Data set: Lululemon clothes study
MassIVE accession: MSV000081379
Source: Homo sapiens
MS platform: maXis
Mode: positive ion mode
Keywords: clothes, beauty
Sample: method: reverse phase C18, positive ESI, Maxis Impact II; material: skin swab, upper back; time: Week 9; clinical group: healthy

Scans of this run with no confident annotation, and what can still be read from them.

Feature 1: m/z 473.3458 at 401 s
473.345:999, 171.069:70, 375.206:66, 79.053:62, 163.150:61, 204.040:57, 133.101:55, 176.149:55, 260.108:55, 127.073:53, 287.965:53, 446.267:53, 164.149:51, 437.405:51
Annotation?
Best ion formula, uncertain: C24H50NaO7+. This ion alone may not settle the call.

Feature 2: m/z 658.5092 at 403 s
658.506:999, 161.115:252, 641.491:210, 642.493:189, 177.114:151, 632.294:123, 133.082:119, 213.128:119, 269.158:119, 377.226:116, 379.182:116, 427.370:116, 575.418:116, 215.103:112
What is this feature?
The ion is C33H72NO11+. This scan alone may not settle the call.

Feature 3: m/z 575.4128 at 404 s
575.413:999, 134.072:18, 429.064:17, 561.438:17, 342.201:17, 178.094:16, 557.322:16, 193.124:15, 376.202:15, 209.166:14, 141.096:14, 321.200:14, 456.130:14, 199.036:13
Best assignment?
The ion is C29H60NaO9+. This ion alone may not settle the call.

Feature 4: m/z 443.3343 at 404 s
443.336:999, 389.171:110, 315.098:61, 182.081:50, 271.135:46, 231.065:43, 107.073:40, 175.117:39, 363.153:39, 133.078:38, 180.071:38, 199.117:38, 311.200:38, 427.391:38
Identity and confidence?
Best ion formula, uncertain: C23H48NaO6+. This ion alone may not settle the call.

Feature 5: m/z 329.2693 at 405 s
237.223:999 C16H29O+ (loss of C3H8O3), 329.269:686 precursor, 219.211:547 C16H27+, 255.232:438 C16H31O2+ (loss of C3H6O2), 311.260:271 C19H35O3+ (loss of H2O), 238.225:231, 97.101:185 C7H13+, 135.119:181, 312.265:160, 109.101:156 C8H13+, 123.122:130, 121.099:122, 239.239:116 C16H31O+ (loss of C3H6O3), 149.135:109
What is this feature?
A weak lead: MG 16:1, C19H36O4, [M+H]+. Confidence 0.57.

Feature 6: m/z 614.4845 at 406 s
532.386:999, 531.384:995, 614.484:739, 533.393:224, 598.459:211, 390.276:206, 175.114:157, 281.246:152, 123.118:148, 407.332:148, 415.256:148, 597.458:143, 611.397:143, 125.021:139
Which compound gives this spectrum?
Best ion formula, uncertain: C31H68NO10+. This scan alone may not settle the call.

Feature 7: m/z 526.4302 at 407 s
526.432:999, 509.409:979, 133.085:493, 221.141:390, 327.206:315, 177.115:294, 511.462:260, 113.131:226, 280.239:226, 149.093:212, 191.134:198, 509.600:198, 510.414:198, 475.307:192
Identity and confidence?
Best ion formula, uncertain: C27H60NO8+. This scan alone may not settle the call.

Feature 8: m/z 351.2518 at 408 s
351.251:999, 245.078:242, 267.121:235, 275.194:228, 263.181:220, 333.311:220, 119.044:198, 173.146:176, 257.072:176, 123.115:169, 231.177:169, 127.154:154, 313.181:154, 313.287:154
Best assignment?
The ion is C19H36NaO4+. This ion alone may not settle the call. Some main peaks are unassigned, so the spectrum may be mixed.

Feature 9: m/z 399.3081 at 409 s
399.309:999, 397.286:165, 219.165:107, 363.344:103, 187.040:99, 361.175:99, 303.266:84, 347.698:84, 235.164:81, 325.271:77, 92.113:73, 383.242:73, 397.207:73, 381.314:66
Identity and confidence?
The ion is C21H44NaO5+. This ion alone may not settle the call.

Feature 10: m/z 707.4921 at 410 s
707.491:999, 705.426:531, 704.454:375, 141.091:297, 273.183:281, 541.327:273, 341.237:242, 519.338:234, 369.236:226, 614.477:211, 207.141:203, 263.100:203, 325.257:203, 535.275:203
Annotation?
Best ion formula, uncertain: C35H72NaO12+. This ion alone may not settle the call.

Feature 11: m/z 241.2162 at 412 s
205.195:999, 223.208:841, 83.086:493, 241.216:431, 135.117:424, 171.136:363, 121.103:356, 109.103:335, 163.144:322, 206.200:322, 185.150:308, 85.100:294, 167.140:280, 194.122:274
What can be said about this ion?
The ion is C15H29O2+. Some main peaks are unassigned, so the spectrum may be mixed.

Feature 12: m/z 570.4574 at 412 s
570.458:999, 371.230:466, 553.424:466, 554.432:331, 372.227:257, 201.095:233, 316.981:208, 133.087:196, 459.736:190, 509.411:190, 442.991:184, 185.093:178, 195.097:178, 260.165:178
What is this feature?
The ion is C29H64NO9+. This scan alone may not settle the call.

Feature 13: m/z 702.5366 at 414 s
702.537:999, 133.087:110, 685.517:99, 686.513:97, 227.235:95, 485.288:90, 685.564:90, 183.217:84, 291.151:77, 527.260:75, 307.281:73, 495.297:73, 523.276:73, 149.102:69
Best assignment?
Best ion formula, uncertain: C35H76NO12+. This scan alone may not settle the call.

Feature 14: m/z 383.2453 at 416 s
107.071:999 C4H11O3+, 187.028:221 C4H11O6S+, 303.292:151 C18H39O3+ (loss of SO3), 109.075:81, 108.075:70, 372.726:68, 85.104:65, 381.254:63, 231.125:60, 125.081:59, 136.118:59, 104.056:57, 321.236:55, 117.068:54 C9H9+
What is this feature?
[M+H]+ of C18H38O6S; a weak lead is 2-(2-tetradecoxyethoxy)ethyl hydrogen sulfate, CCCCCCCCCCCCCCOCCOCCOS(=O)(=O)O or something close to it. Likely class: Organic sulfuric acids and derivatives. This scan alone may not settle the call. Confidence 0.65.
Structure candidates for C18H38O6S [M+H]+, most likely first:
  2-(2-tetradecoxyethoxy)ethyl hydrogen sulfate, CCCCCCCCCCCCCCOCCOCCOS(=O)(=O)O 0.65
  not listed 0.35

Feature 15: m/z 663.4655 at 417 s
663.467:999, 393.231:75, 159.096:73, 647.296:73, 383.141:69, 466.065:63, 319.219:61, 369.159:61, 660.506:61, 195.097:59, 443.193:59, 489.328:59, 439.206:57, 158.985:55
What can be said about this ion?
Best ion formula, uncertain: C33H68NaO11+. This ion alone may not settle the call.

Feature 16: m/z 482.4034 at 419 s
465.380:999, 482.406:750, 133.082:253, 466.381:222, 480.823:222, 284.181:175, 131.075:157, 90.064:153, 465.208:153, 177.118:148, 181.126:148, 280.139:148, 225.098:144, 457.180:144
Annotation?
The ion is C25H56NO7+. This scan alone may not settle the call. Some main peaks are unassigned, so the spectrum may be mixed.

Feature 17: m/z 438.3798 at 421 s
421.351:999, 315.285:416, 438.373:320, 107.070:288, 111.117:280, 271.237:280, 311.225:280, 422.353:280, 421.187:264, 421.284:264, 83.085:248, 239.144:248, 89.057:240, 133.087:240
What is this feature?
The ion is C23H52NO6+. This scan alone may not settle the call. Some main peaks are unassigned, so the spectrum may be mixed.

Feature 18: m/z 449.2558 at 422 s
369.297:999 C20H42NaO4+ (loss of SO3), 370.303:255, 449.253:163 precursor, 370.373:55, 425.208:55, 369.226:54, 285.076:52, 189.045:50, 391.248:48 C20H39O5S+ (loss of H3NaO2), 443.159:48, 370.435:46, 256.198:44, 447.209:42, 370.036:40
Identity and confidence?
[M+Na]+ of C20H42O7S; a weak lead is 2-[2-(2-tetradecoxyethoxy)ethoxy]ethyl hydrogen sulfate, CCCCCCCCCCCCCCOCCOCCOCCOS(=O)(=O)O or something close to it. Likely class: Organic sulfuric acids and derivatives. This scan alone may not settle the call. Confidence 0.66.
Structure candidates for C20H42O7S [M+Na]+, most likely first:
  2-[2-(2-tetradecoxyethoxy)ethoxy]ethyl hydrogen sulfate, CCCCCCCCCCCCCCOCCOCCOCCOS(=O)(=O)O 0.66
  not listed 0.34

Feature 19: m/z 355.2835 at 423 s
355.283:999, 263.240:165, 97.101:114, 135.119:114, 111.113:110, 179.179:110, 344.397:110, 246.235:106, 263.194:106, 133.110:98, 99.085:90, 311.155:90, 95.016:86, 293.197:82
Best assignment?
The ion is C21H39O4+. This scan alone may not settle the call.

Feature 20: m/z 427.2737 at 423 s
347.318:999 C20H43O4+ (loss of SO3), 151.096:477 C6H15O4+, 133.086:295 C6H13O3+, 348.321:267, 388.873:238, 89.061:187 C4H9O2+, 152.109:165, 124.992:159 C2H5O4S+, 153.103:159, 297.259:153 C19H37S+, 79.055:148 C6H7+, 83.086:148 C6H11+, 176.974:136, 226.020:136
Annotation?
[M+H]+ of C20H42O7S; probably 2-[2-(2-tetradecoxyethoxy)ethoxy]ethyl hydrogen sulfate, CCCCCCCCCCCCCCOCCOCCOCCOS(=O)(=O)O or a near isomer. Confidence 0.71.
Structure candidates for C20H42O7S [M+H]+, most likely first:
  2-[2-(2-tetradecoxyethoxy)ethoxy]ethyl hydrogen sulfate, CCCCCCCCCCCCCCOCCOCCOCCOS(=O)(=O)O 0.71
  not listed 0.29

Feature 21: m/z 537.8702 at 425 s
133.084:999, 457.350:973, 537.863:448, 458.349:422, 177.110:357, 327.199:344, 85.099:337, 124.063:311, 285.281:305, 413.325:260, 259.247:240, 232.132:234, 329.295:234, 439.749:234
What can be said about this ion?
Fragments with one fitting formula: 85.099 C6H13+.

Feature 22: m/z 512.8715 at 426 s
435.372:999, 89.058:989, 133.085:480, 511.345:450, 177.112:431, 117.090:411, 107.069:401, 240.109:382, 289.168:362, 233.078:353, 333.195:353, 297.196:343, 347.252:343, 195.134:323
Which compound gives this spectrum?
Fragments with one fitting formula: 107.069 C4H11O3+, 89.058 C4H9O2+. Often a marker: 89.058 (polyethylene glycol unit); isomers are possible.

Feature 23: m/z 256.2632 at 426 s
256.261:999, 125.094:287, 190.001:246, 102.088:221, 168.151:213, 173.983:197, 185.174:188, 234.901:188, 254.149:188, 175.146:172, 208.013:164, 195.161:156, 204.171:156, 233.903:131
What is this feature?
Best ion formula, uncertain: C16H34NO+. This scan alone may not settle the call. Some main peaks are unassigned, so the spectrum may be mixed.

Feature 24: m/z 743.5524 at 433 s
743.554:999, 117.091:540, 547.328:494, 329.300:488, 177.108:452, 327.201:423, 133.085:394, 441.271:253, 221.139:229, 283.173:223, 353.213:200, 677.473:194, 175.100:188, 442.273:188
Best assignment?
Best ion formula, uncertain: C38H79O13+.

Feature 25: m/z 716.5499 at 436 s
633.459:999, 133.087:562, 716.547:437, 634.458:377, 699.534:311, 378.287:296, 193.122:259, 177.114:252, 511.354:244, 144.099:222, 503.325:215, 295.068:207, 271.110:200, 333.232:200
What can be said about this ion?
Best ion formula, uncertain: C36H78NO12+. This scan alone may not settle the call.

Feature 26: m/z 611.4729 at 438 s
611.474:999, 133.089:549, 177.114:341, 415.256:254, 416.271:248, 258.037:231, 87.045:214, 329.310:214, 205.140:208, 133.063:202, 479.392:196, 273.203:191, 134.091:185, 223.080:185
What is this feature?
Best ion formula, uncertain: C32H67O10+. This scan alone may not settle the call. Some main peaks are unassigned, so the spectrum may be mixed.

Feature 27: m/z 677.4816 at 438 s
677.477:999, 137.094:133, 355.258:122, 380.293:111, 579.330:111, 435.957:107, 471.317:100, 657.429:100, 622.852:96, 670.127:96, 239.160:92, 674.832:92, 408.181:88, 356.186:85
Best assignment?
Best ion formula, uncertain: C34H70NaO11+. This ion alone may not settle the call.

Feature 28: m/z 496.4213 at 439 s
479.394:999 C26H55O7+ (loss of NH3), 496.419:735 precursor, 480.397:590, 133.087:338, 177.113:332, 283.178:173 C12H27O7+, 481.404:138, 89.060:107, 494.565:99, 221.136:90, 285.274:86, 178.115:78, 197.224:71, 479.314:71
Which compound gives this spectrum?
Ion C26H58NO7+, likely [M+NH4]+ of C26H54O7; structure open. This scan alone may not settle the call. Confidence 0.70.
Structure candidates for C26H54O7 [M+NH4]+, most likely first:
  3,6,9,12,15,18-Hexaoxadotriacontan-1-ol, CCCCCCCCCCCCCCOCCOCCOCCOCCOCCOCCO 0.30
  not listed 0.70

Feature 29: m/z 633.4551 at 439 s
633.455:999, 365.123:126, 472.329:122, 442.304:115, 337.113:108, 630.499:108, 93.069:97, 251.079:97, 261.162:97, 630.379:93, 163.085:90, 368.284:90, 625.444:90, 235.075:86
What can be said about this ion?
Best ion formula, uncertain: C32H66NaO10+. This ion alone may not settle the call.
